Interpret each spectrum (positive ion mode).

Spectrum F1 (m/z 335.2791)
89.0600 | 100
57.0706 | 36 [C4H9+]
71.0861 | 34 [C5H11+]
85.1017 | 31 [C6H13+]
270.8399 | 22
288.8510 | 21
133.0862 | 18
270.8891 | 6
136.0627 | 5
293.8578 | 4
Assignment: [M+H]+ of C18H38O5; a weak lead is 2-[2-[2-(2-decoxyethoxy)ethoxy]ethoxy]ethanol, CCCCCCCCCCOCCOCCOCCOCCO or something close to it. Class: Organooxygen compounds.
Candidates for C18H38O5 [M+H]+, with the chance of each: 2-[2-[2-(2-decoxyethoxy)ethoxy]ethoxy]ethanol, CCCCCCCCCCOCCOCCOCCOCCO 0.53; 2-[2-[2-[2-(3-methylnonoxy)ethoxy]ethoxy]ethoxy]ethanol, CCCCCCC(C)CCOCCOCCOCCOCCO 0.03; 2-[2-[2-[2-(8-methylnonoxy)ethoxy]ethoxy]ethoxy]ethanol, CC(C)CCCCCCCOCCOCCOCCOCCO 0.03; not listed 0.41

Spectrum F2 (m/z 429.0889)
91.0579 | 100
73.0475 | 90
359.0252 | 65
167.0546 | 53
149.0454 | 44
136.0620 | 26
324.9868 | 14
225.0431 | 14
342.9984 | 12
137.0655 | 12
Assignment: Reads as siloxane background ion.

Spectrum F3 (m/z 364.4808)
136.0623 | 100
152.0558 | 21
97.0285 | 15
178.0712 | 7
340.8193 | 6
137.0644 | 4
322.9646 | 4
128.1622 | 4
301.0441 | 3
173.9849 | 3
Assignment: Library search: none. Formula: undetermined. Small ions: 136.0623 C5H6N5+, 97.0285 C5H5O2+.

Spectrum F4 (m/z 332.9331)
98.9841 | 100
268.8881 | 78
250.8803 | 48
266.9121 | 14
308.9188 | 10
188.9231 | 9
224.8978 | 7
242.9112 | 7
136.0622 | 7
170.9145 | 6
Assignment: Reads as inorganic or metal-containing ion.

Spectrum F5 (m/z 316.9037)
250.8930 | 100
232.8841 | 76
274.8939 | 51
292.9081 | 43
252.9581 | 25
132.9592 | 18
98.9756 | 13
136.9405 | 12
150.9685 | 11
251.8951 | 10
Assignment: Reads as inorganic or metal-containing ion.

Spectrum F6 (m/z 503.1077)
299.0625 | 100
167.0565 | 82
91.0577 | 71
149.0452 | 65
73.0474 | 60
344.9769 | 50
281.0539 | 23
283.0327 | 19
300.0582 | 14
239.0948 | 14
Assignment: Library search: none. Formula: undetermined. Small ions: 149.0452 C5H9O5+.

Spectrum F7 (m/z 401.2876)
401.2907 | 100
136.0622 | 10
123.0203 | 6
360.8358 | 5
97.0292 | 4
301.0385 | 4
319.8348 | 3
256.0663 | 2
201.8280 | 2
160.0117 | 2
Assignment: Tentative composition C20H42NaO6+. Another ion of the same compound would help confirm this.

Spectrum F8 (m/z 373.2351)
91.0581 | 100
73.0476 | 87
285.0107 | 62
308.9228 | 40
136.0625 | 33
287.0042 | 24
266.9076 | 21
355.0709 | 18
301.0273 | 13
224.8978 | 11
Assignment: Reads as siloxane background ion.

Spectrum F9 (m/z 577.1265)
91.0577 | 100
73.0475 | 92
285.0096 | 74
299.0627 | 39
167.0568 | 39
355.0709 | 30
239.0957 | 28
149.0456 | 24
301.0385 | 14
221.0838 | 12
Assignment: Reads as siloxane background ion.

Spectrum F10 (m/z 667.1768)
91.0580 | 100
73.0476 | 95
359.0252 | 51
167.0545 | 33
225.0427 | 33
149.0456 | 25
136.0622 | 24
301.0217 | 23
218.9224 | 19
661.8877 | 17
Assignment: Reads as siloxane background ion.

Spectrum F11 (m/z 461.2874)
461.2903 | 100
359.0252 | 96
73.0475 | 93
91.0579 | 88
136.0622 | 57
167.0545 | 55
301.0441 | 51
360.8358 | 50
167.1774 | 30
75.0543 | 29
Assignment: Composition C22H46KO7+; not identified further. Another ion of the same compound would help confirm this. Some main peaks are unassigned, so the spectrum may be mixed.

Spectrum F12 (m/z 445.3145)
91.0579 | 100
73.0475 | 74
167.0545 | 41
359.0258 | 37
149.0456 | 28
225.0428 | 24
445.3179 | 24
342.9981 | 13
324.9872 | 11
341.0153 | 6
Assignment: Reads as siloxane background ion.

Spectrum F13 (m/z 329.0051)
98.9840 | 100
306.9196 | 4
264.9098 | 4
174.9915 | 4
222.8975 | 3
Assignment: Tentative composition C9H19Cl3O4P+. What was isolated is the M+2 isotope of that ion.

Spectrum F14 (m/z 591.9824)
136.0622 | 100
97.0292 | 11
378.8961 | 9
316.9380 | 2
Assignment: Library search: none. Formula: undetermined. Small ions: 136.0622 C5H6N5+, 97.0292 C5H5O2+.

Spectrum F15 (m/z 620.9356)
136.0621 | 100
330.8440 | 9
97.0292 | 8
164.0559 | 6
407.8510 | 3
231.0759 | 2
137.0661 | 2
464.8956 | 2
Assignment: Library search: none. Formula: undetermined. Small ions: 136.0621 C5H6N5+, 97.0292 C5H5O2+.

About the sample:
Species named by the depositors: Rattus norvegicus
MS platform: Thermo Q Exactive HF-X Orbitrap
Sample: method: positive ion mode, reversed phase HSS T3; material: Rat H9C2 cell line; chromatography: Reversed phase; ACQUITY UPLC HSS T3 (100 x 2.1mm,1.8um)
Dataset: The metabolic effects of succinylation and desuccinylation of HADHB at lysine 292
